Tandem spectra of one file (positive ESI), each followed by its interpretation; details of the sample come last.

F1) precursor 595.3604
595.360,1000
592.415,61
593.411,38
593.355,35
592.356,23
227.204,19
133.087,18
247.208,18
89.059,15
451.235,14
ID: Low-mass fragments fit 89.059 C4H9O2+. Often a marker: 89.059 (polyethylene glycol unit); isomers are possible. No formula scored well. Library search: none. RT 7.5 min.

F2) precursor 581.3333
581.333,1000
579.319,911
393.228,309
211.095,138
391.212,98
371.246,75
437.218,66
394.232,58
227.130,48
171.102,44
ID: Ion formula probably C29H50NaO10+. This scan alone may not settle the call. RT 7.5 min.

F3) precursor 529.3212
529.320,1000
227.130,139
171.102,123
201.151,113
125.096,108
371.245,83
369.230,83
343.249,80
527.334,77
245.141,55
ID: No formula scored well. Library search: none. RT 7.5 min.

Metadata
Organism or sample type: Homo sapiens
Acquired on: maXis
Preparation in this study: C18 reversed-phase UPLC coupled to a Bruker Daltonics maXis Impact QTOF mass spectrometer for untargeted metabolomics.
Method: C18 RP-UPLC, Bruker maXis Impact
Data set: ONR Fecal match - ONR Plasma match
Repository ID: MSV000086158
